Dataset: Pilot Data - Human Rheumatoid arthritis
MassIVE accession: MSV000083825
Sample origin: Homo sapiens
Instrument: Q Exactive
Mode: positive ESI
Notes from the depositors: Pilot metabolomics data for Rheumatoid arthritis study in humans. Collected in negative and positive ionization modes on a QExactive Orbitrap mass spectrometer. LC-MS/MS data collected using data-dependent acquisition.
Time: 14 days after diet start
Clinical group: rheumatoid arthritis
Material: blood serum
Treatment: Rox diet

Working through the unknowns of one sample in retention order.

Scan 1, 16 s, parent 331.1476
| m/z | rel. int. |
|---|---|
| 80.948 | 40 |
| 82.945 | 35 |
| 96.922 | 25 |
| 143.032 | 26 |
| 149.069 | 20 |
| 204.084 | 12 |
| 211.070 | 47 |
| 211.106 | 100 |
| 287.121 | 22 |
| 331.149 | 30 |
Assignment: Ion C12H24N2NaO7+, likely [M+Na]+ of C12H24N2O7; structure open. This ion alone may not settle the call.
Fragment ions: 143.032 C4H8NaO4+ | 149.069 C6H10N2NaO+ | 204.084 C6H15NNaO5+ | 211.106 C8H16N2NaO3+ | 287.121 C10H20N2NaO6+ (C2H4O lost) | 331.149 precursor

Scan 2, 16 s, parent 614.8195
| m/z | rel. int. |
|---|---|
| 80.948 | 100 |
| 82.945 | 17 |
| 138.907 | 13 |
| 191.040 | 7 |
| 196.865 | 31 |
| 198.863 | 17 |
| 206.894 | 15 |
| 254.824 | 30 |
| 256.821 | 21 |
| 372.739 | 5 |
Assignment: Likely inorganic or metal-containing ion.

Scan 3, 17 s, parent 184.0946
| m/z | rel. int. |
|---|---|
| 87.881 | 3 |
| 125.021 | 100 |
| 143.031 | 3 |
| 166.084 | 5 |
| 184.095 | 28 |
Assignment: The ion is C7H15NNaO3+.
Fragment ions: 125.021 C4H6NaO3+ (C3H9N lost) | 166.084 C7H13NNaO2+ (H2O lost) | 184.095 precursor
Candidates for C7H16NO3 [M+Na]+, with the chance of each: Carnitine, C[N+](C)(C)CC(O)CC(=O)O: 0.45 | something else: 0.55

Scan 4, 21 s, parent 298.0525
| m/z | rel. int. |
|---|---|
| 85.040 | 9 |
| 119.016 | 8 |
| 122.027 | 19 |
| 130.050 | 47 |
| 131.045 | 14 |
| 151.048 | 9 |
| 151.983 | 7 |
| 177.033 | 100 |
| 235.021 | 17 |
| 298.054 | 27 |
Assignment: [M+H]+ of C8H15N3O5S2; probably Cystinylglycine, NC(CSSCC(N)C(=O)NCC(=O)O)C(=O)O or a near isomer. Class: Carboxylic acids and derivatives.
Fragment ions: 85.040 C3H5N2O+ | 119.016 C4H7O2S+ | 122.027 C3H8NO2S+ | 130.050 C5H8NO3+ | 131.045 C4H7N2O3+ | 151.983 C3H6NO2S2+ | 177.033 C5H9N2O3S+ | 235.021 C7H11N2O3S2+ (CH5NO2 lost) | 298.054 precursor
Candidates for C8H15N3O5S2 [M+H]+, with the chance of each: Cystinylglycine, NC(CSSCC(N)C(=O)NCC(=O)O)C(=O)O: 0.78 | NCC(=O)NC(CSSCC(N)C(=O)O)C(=O)O: 0.09 | something else: 0.13

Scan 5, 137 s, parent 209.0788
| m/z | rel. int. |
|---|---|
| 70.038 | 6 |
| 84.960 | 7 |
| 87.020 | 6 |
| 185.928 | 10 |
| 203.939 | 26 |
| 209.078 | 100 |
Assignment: The ion is C9H14NaO4+. This ion alone may not settle the call.

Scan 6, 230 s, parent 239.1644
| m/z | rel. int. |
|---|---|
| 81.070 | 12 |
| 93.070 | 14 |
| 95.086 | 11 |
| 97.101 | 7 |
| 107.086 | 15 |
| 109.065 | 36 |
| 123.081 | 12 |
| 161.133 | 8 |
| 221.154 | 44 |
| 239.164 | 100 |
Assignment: Ion C14H23O3+, likely [M+H]+ of C14H22O3; structure open. This scan alone may not settle the call.
Fragment ions: 81.070 C6H9+ | 93.070 C7H9+ | 95.086 C7H11+ | 97.101 C7H13+ | 107.086 C8H11+ | 109.065 C7H9O+ | 123.081 C8H11O+ | 161.133 C12H17+ (C2H6O3 lost) | 221.154 C14H21O2+ (H2O lost) | 239.164 precursor

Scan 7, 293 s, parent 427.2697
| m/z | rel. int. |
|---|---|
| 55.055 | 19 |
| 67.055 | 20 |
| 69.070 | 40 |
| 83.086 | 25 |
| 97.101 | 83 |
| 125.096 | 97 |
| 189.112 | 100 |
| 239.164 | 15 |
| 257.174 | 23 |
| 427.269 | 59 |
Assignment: Best ion formula, uncertain: C23H39O7+.
Fragment ions: 55.055 C4H7+ | 67.055 C5H7+ | 69.070 C5H9+ | 83.086 C6H11+ | 97.101 C7H13+ | 125.096 C8H13O+ | 189.112 C9H17O4+ | 239.164 C14H23O3+ | 257.174 C14H25O4+ | 427.269 precursor

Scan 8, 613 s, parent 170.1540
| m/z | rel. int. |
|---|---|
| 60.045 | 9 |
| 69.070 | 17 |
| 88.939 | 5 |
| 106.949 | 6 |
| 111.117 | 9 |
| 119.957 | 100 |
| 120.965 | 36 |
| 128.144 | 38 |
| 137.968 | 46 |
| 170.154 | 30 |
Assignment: The ion is C10H20NO+. This scan alone may not settle the call. Much of the strong signal is not assigned to this ion.
